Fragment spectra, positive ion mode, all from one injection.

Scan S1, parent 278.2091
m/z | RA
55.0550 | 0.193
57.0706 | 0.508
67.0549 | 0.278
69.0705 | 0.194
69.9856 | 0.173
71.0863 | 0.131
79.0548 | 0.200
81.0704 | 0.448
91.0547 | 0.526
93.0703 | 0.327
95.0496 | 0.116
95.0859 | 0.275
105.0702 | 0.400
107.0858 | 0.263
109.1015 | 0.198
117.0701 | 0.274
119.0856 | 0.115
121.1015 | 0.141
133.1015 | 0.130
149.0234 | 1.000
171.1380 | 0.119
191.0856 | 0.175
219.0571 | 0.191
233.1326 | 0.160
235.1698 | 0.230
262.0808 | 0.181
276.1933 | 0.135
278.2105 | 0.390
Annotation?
Ion formula probably C15H29NNaO2+. This ion alone may not settle the call. Retention 2.8 min.
Annotated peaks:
- m/z 278.2105 precursor
- m/z 171.1380 C10H19O2+
- m/z 133.1015 C10H13+
- m/z 121.1015 C9H13+
- m/z 119.0856 C9H11+
- m/z 117.0701 C9H9+
- m/z 109.1015 C8H13+
- m/z 107.0858 C8H11+
- m/z 105.0702 C8H9+
- m/z 95.0859 C7H11+
- m/z 95.0496 C6H7O+
- m/z 93.0703 C7H9+
- m/z 91.0547 C7H7+
- m/z 81.0704 C6H9+
- m/z 79.0548 C6H7+
- m/z 71.0863 C5H11+
- m/z 69.0705 C5H9+
- m/z 67.0549 C5H7+
- m/z 57.0706 C4H9+
- m/z 55.0550 C4H7+

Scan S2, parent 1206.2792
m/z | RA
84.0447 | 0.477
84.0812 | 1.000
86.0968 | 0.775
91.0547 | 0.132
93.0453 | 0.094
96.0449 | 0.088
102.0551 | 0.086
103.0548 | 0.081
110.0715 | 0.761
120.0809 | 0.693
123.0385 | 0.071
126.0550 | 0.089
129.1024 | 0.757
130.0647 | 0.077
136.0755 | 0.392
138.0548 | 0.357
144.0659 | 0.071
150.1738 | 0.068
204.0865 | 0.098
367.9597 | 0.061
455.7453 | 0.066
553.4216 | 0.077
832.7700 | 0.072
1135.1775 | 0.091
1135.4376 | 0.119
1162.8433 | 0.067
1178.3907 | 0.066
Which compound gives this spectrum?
Small ions: 144.0659 C6H10NO3+, 129.1024 C6H13N2O+, 120.0809 C8H10N+, 110.0715 C5H8N3+, 103.0548 C8H7+, 102.0551 C4H8NO2+, 96.0449 C5H6NO+, 93.0453 C5H5N2+, 91.0547 C7H7+, 86.0968 C5H12N+, 84.0812 C5H10N+, 84.0447 C4H6NO+. Commonly read as 120.0809 (phenylalanine immonium), 110.0715 (histidine immonium), 86.0968 (leucine or isoleucine immonium), though other structures fit. No formula scored well. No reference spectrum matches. Retention 6.3 min.

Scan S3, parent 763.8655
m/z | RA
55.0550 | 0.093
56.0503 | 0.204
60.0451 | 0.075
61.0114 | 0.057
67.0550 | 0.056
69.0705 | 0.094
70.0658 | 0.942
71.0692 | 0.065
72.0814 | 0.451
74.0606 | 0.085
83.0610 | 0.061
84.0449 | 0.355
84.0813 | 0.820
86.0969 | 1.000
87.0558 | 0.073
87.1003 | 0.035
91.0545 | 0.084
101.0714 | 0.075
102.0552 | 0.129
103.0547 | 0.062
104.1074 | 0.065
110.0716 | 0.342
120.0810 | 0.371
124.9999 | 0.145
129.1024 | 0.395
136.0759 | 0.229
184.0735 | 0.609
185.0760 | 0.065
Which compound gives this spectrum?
Small ions: 136.0759 C8H10NO+, 120.0810 C8H10N+, 110.0716 C5H8N3+, 104.1074 C5H14NO+, 103.0547 C8H7+, 102.0552 C4H8NO2+, 101.0714 C4H9N2O+, 91.0545 C7H7+, 87.0558 C3H7N2O+, 86.0969 C5H12N+, 84.0813 C5H10N+, 84.0449 C4H6NO+, 83.0610 C4H7N2+, 74.0606 C3H8NO+, 72.0814 C4H10N+, 70.0658 C4H8N+, 69.0705 C5H9+, 67.0550 C5H7+, 60.0451 C2H6NO+, 56.0503 C3H6N+, 55.0550 C4H7+. Commonly read as 136.0759 (tyrosine immonium), 120.0810 (phenylalanine immonium), 110.0716 (histidine immonium), though other structures fit. No formula scored well. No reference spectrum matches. Retention 5.9 min.

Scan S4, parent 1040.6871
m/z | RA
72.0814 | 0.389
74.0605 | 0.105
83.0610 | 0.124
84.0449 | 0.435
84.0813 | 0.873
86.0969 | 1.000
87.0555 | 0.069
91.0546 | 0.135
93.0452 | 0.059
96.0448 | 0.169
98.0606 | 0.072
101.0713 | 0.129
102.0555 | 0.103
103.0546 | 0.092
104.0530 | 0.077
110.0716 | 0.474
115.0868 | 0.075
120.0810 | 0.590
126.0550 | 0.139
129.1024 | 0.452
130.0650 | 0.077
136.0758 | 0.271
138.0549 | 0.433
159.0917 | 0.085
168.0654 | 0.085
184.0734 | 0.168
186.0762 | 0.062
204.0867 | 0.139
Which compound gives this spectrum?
Small ions: 159.0917 C10H11N2+, 130.0650 C9H8N+, 129.1024 C6H13N2O+, 120.0810 C8H10N+, 115.0868 C5H11N2O+, 110.0716 C5H8N3+, 103.0546 C8H7+, 102.0555 C4H8NO2+, 101.0713 C4H9N2O+, 98.0606 C5H8NO+, 96.0448 C5H6NO+, 93.0452 C5H5N2+, 91.0546 C7H7+, 87.0555 C3H7N2O+, 86.0969 C5H12N+, 84.0813 C5H10N+, 84.0449 C4H6NO+, 83.0610 C4H7N2+, 74.0605 C3H8NO+, 72.0814 C4H10N+. Commonly read as 120.0810 (phenylalanine immonium), 110.0716 (histidine immonium), 84.0813 (lysine or pipecolate immonium), though other structures fit. No formula scored well. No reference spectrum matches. Retention 5.9 min.

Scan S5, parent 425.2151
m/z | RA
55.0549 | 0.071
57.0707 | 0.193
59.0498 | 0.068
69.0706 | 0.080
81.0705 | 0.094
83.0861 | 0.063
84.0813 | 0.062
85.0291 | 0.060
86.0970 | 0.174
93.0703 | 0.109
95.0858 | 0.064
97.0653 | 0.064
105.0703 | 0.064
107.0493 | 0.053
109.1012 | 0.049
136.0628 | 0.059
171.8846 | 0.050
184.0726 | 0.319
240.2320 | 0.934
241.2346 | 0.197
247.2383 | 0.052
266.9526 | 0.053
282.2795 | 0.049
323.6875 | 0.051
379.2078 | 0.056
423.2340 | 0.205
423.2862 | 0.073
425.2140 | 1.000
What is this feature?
Small ions: 109.1012 C8H13+, 107.0493 C7H7O+, 105.0703 C8H9+, 97.0653 C6H9O+, 95.0858 C7H11+, 93.0703 C7H9+, 86.0970 C5H12N+, 85.0291 C4H5O2+, 84.0813 C5H10N+, 83.0861 C6H11+, 81.0705 C6H9+, 69.0706 C5H9+, 59.0498 C3H7O+, 57.0707 C4H9+, 55.0549 C4H7+. No formula scored well. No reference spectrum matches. Retention 2.6 min.

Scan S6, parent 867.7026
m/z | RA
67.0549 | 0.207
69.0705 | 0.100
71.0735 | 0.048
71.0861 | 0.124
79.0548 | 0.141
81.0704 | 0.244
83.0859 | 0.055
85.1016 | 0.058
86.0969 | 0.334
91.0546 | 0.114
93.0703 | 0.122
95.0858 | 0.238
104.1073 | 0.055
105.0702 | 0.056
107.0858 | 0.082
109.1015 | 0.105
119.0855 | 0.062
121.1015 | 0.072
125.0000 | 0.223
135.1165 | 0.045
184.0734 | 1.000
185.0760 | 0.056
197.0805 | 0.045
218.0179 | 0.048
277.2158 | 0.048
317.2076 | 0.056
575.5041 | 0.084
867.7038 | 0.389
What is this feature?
Small ions: 121.1015 C9H13+, 119.0855 C9H11+, 109.1015 C8H13+, 107.0858 C8H11+, 105.0702 C8H9+, 104.1073 C5H14NO+, 95.0858 C7H11+, 93.0703 C7H9+, 91.0546 C7H7+, 86.0969 C5H12N+, 85.1016 C6H13+, 83.0859 C6H11+, 81.0704 C6H9+, 79.0548 C6H7+, 71.0861 C5H11+, 69.0705 C5H9+, 67.0549 C5H7+. No formula scored well. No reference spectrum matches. Retention 4.3 min.

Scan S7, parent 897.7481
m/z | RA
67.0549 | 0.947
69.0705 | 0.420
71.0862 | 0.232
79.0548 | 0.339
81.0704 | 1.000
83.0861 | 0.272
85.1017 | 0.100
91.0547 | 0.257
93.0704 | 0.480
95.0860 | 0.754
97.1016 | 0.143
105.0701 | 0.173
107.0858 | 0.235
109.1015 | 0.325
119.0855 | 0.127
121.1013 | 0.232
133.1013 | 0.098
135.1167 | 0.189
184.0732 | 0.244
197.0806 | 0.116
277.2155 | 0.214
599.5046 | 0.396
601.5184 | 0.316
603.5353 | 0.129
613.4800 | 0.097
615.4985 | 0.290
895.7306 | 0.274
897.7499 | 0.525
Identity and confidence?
Small ions: 135.1167 C10H15+, 133.1013 C10H13+, 121.1013 C9H13+, 119.0855 C9H11+, 109.1015 C8H13+, 107.0858 C8H11+, 105.0701 C8H9+, 97.1016 C7H13+, 95.0860 C7H11+, 93.0704 C7H9+, 91.0547 C7H7+, 85.1017 C6H13+, 83.0861 C6H11+, 81.0704 C6H9+, 79.0548 C6H7+, 71.0862 C5H11+, 69.0705 C5H9+, 67.0549 C5H7+. Commonly read as 91.0547 (benzyl or tropylium), though other structures fit. No formula scored well. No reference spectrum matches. Retention 4.7 min.

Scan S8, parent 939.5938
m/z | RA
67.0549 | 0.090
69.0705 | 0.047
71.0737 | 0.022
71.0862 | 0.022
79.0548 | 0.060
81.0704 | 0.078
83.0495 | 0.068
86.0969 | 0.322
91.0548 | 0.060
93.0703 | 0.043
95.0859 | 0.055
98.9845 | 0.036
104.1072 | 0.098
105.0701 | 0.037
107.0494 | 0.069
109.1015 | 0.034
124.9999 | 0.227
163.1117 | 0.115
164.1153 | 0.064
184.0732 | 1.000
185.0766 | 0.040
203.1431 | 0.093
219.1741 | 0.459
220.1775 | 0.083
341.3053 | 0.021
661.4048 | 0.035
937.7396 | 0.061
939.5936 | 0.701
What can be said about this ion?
Small ions: 107.0494 C7H7O+, 104.1072 C5H14NO+, 95.0859 C7H11+, 91.0548 C7H7+, 86.0969 C5H12N+, 83.0495 C5H7O+, 81.0704 C6H9+, 79.0548 C6H7+, 67.0549 C5H7+. No formula scored well. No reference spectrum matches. Retention 3.6 min.

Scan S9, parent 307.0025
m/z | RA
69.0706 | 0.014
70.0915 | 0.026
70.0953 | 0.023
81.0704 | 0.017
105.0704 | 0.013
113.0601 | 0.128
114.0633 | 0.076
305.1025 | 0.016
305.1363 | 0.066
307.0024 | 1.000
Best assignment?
Ion formula C10H9ClN4NaO2S+; adduct and structure open. This ion alone may not settle the call. Retention 2.3 min.

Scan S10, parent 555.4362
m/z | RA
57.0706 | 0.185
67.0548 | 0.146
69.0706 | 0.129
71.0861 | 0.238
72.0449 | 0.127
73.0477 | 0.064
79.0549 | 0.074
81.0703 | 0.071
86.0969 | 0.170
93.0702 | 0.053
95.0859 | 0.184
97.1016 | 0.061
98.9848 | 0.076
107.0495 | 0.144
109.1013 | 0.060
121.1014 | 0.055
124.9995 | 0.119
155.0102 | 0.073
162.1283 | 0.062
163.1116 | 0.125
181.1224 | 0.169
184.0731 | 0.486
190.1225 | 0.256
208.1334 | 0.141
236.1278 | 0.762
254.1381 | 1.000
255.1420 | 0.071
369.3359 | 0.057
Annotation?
Small ions: 162.1283 C11H16N+, 121.1014 C9H13+, 109.1013 C8H13+, 107.0495 C7H7O+, 97.1016 C7H13+, 95.0859 C7H11+, 93.0702 C7H9+, 86.0969 C5H12N+, 81.0703 C6H9+, 79.0549 C6H7+, 72.0449 C3H6NO+, 71.0861 C5H11+, 69.0706 C5H9+, 67.0548 C5H7+, 57.0706 C4H9+. No formula scored well. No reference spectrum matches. Retention 3.5 min.

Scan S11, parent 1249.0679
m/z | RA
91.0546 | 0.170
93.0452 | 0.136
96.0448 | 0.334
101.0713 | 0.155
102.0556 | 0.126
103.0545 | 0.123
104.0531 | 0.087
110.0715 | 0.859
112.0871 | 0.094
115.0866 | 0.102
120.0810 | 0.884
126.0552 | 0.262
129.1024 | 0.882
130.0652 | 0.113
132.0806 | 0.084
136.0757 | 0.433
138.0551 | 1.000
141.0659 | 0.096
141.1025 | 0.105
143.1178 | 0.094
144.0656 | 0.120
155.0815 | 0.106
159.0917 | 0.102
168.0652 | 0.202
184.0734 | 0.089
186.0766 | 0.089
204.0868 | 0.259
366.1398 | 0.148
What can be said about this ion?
Small ions: 159.0917 C10H11N2+, 144.0656 C6H10NO3+, 141.1025 C7H13N2O+, 141.0659 C6H9N2O2+, 132.0806 C9H10N+, 130.0652 C9H8N+, 126.0552 C6H8NO2+, 120.0810 C8H10N+, 115.0866 C5H11N2O+, 112.0871 C5H10N3+, 110.0715 C5H8N3+, 103.0545 C8H7+, 102.0556 C4H8NO2+, 101.0713 C4H9N2O+, 96.0448 C5H6NO+, 93.0452 C5H5N2+, 91.0546 C7H7+. Commonly read as 120.0810 (phenylalanine immonium), 110.0715 (histidine immonium), 91.0546 (benzyl or tropylium), though other structures fit. No formula scored well. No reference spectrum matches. Retention 5.9 min.

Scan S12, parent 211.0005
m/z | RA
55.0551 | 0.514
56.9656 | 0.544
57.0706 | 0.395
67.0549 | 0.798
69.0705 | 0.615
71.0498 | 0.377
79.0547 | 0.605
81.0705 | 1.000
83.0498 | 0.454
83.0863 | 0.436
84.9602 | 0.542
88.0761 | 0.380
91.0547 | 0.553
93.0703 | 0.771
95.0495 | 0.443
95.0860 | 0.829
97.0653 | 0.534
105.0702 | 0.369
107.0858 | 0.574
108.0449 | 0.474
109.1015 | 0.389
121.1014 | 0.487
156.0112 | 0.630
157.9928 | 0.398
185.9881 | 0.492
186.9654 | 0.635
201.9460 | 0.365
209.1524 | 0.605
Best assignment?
Small ions: 71.0498 C4H7O+, 55.0551 C4H7+. No formula scored well. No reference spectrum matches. Retention 2.4 min.

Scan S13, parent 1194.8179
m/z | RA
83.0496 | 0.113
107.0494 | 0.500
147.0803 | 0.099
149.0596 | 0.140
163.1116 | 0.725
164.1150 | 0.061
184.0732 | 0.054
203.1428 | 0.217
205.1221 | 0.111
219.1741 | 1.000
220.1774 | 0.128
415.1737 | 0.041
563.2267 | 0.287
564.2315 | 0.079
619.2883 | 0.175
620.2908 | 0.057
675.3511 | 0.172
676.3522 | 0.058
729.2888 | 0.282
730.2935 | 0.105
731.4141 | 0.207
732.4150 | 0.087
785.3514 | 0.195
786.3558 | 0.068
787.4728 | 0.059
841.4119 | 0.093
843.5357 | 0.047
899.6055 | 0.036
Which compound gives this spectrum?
[M+NH4]+ of C73H108O12, probably Antioxidant 1010, CC(C)(C)c1cc(CCC(=O)OCC(COC(=O)CCc2cc(C(C)(C)C)c(O)c(C(C)(C)C)c2)(COC(=O)CCc2cc(C(C)(C)C)c(O)c(C(C)(C)C)c2)COC(=O)CCc2cc(C(C)(C)C)c(O)c(C(C)(C)C)c2)cc(C(C)(C)C)c1O. Retention 4.5 min.
Annotated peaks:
- m/z 219.1741 C15H23O+
- m/z 205.1221 C13H17O2+
- m/z 203.1428 C14H19O+
- m/z 163.1116 C11H15O+
- m/z 149.0596 C9H9O2+
- m/z 147.0803 C10H11O+
- m/z 107.0494 C7H7O+ hydroxybenzyl
- m/z 83.0496 C5H7O+
Structure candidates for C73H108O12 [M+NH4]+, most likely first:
- Antioxidant 1010, CC(C)(C)c1cc(CCC(=O)OCC(COC(=O)CCc2cc(C(C)(C)C)c(O)c(C(C)(C)C)c2)(COC(=O)CCc2cc(C(C)(C)C)c(O)c(C(C)(C)C)c2)COC(=O)CCc2cc(C(C)(C)C)c(O)c(C(C)(C)C)c2)cc(C(C)(C)C)c1O: 83%
- not listed: 17%

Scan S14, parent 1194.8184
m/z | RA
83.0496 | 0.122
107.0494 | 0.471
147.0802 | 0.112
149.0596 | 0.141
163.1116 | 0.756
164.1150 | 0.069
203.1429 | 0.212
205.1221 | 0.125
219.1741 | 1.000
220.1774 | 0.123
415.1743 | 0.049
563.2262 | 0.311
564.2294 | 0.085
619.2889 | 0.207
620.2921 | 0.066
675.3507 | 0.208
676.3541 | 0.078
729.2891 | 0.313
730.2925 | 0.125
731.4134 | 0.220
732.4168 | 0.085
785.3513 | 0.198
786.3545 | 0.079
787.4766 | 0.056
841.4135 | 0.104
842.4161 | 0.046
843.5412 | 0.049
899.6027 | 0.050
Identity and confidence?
[M+NH4]+ of C73H108O12, probably Antioxidant 1010, CC(C)(C)c1cc(CCC(=O)OCC(COC(=O)CCc2cc(C(C)(C)C)c(O)c(C(C)(C)C)c2)(COC(=O)CCc2cc(C(C)(C)C)c(O)c(C(C)(C)C)c2)COC(=O)CCc2cc(C(C)(C)C)c(O)c(C(C)(C)C)c2)cc(C(C)(C)C)c1O. This ion alone may not settle the call. Retention 4.2 min.
Annotated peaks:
- m/z 899.6027 C56H83O9+
- m/z 843.5412 C52H75O9+
- m/z 219.1741 C15H23O+
- m/z 205.1221 C13H17O2+
- m/z 203.1429 C14H19O+
- m/z 163.1116 C11H15O+
- m/z 149.0596 C9H9O2+
- m/z 147.0802 C10H11O+
- m/z 107.0494 C7H7O+ hydroxybenzyl
- m/z 83.0496 C5H7O+

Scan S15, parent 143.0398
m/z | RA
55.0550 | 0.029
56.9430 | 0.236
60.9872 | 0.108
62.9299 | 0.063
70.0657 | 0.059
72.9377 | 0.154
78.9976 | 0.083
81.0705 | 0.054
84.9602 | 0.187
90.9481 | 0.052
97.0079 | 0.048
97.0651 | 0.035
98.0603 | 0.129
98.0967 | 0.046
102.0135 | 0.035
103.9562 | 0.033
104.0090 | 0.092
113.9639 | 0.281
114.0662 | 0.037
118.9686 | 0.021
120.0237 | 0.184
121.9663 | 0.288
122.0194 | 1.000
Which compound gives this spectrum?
Reads as inorganic or metal-containing ion. A better scan would help confirm this. Retention 2.3 min.

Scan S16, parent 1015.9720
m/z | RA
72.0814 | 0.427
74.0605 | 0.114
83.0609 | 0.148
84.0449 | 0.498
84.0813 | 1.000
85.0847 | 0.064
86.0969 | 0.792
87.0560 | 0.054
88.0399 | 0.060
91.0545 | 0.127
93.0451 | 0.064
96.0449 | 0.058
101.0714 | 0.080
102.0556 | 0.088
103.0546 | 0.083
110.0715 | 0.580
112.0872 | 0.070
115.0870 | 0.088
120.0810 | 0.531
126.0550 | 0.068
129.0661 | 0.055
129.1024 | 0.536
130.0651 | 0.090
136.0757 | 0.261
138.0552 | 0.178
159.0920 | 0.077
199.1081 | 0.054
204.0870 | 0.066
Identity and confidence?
Small ions: 159.0920 C10H11N2+, 138.0552 C7H8NO2+, 130.0651 C9H8N+, 129.0661 C5H9N2O2+, 120.0810 C8H10N+, 115.0870 C5H11N2O+, 112.0872 C5H10N3+, 110.0715 C5H8N3+, 103.0546 C8H7+, 102.0556 C4H8NO2+, 101.0714 C4H9N2O+, 96.0449 C5H6NO+, 93.0451 C5H5N2+, 91.0545 C7H7+, 88.0399 C3H6NO2+, 87.0560 C3H7N2O+, 86.0969 C5H12N+, 84.0813 C5H10N+, 84.0449 C4H6NO+, 83.0609 C4H7N2+, 74.0605 C3H8NO+, 72.0814 C4H10N+. Commonly read as 120.0810 (phenylalanine immonium), 110.0715 (histidine immonium), 86.0969 (leucine or isoleucine immonium), though other structures fit. No formula scored well. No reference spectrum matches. Retention 6.1 min.

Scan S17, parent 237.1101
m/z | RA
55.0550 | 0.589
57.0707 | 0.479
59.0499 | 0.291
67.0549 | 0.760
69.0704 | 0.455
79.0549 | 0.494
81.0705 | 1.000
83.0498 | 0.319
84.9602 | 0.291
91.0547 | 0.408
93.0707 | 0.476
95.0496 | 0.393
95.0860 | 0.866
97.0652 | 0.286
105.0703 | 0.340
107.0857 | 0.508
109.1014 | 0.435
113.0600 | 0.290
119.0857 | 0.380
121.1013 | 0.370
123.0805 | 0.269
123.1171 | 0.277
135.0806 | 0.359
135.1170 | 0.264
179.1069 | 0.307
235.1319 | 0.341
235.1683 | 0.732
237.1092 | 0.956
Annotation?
Ion formula probably C11H18NaO4+. This ion alone may not settle the call. Retention 2.4 min.
Annotated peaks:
- m/z 237.1092 precursor
- m/z 179.1069 C11H15O2+ (H3NaO2 lost)
- m/z 135.1170 C10H15+
- m/z 135.0806 C9H11O+
- m/z 123.1171 C9H15+
- m/z 123.0805 C8H11O+
- m/z 121.1013 C9H13+
- m/z 119.0857 C9H11+
- m/z 113.0600 C6H9O2+
- m/z 109.1014 C8H13+
- m/z 107.0857 C8H11+
- m/z 105.0703 C8H9+
- m/z 97.0652 C6H9O+
- m/z 95.0860 C7H11+
- m/z 95.0496 C6H7O+
- m/z 93.0707 C7H9+
- m/z 91.0547 C7H7+
- m/z 83.0498 C5H7O+
- m/z 81.0705 C6H9+
- m/z 79.0549 C6H7+
- m/z 69.0704 C5H9+
- m/z 67.0549 C5H7+
- m/z 59.0499 C3H7O+
- m/z 57.0707 C4H9+
- m/z 55.0550 C4H7+

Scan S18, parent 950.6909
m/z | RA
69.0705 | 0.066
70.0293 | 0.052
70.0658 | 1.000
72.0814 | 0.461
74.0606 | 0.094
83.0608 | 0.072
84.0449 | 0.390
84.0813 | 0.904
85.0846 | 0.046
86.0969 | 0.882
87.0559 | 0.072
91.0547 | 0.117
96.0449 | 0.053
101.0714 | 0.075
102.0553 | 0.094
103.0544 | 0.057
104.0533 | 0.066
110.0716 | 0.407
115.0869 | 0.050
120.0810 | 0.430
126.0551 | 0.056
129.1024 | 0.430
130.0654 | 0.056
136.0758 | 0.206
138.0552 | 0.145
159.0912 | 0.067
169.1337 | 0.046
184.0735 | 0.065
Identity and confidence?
Small ions: 138.0552 C7H8NO2+, 130.0654 C9H8N+, 126.0551 C6H8NO2+, 120.0810 C8H10N+, 110.0716 C5H8N3+, 103.0544 C8H7+, 102.0553 C4H8NO2+, 101.0714 C4H9N2O+, 96.0449 C5H6NO+, 91.0547 C7H7+, 87.0559 C3H7N2O+, 86.0969 C5H12N+, 84.0813 C5H10N+, 84.0449 C4H6NO+, 83.0608 C4H7N2+, 74.0606 C3H8NO+, 72.0814 C4H10N+, 70.0658 C4H8N+, 70.0293 C3H4NO+, 69.0705 C5H9+. Commonly read as 120.0810 (phenylalanine immonium), 110.0716 (histidine immonium), 84.0813 (lysine or pipecolate immonium), though other structures fit. No formula scored well. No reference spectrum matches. Retention 5.9 min.

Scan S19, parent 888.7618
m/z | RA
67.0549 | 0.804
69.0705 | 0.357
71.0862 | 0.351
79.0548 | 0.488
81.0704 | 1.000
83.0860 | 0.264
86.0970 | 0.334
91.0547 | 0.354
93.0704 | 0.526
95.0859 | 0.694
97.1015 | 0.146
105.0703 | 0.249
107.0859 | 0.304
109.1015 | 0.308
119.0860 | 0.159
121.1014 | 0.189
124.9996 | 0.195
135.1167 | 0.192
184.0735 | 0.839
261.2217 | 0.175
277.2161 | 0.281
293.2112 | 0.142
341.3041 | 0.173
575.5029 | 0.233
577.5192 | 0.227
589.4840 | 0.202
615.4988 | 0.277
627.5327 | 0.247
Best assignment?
Small ions: 135.1167 C10H15+, 121.1014 C9H13+, 119.0860 C9H11+, 109.1015 C8H13+, 107.0859 C8H11+, 105.0703 C8H9+, 97.1015 C7H13+, 95.0859 C7H11+, 93.0704 C7H9+, 91.0547 C7H7+, 86.0970 C5H12N+, 83.0860 C6H11+, 81.0704 C6H9+, 79.0548 C6H7+, 71.0862 C5H11+, 69.0705 C5H9+, 67.0549 C5H7+. Commonly read as 91.0547 (benzyl or tropylium), though other structures fit. No formula scored well. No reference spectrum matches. Retention 4.3 min.

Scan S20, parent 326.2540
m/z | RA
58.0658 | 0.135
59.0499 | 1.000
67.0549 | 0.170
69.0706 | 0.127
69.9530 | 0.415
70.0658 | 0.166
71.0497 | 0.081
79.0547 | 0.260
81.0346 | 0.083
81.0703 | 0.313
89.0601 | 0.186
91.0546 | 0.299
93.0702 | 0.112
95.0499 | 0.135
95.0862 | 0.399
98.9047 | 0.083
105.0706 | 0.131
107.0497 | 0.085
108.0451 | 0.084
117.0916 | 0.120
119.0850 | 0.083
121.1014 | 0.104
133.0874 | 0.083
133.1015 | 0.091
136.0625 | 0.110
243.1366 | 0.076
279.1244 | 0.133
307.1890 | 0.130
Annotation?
Ion formula probably C15H36NO6+. This ion alone may not settle the call. Retention 2.4 min.
Annotated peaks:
- m/z 133.1015 C10H13+
- m/z 121.1014 C9H13+
- m/z 119.0850 C9H11+
- m/z 117.0916 C6H13O2+
- m/z 107.0497 C7H7O+
- m/z 105.0706 C8H9+
- m/z 95.0862 C7H11+
- m/z 95.0499 C6H7O+
- m/z 93.0702 C7H9+
- m/z 91.0546 C7H7+
- m/z 89.0601 C4H9O2+
- m/z 81.0703 C6H9+
- m/z 81.0346 C5H5O+
- m/z 79.0547 C6H7+
- m/z 71.0497 C4H7O+
- m/z 69.0706 C5H9+
- m/z 67.0549 C5H7+
- m/z 59.0499 C3H7O+

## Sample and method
Mass spectrometer: Q Exactive
This injection: run type: blank; method: C8 column, positive mode, Q Exactive
Title: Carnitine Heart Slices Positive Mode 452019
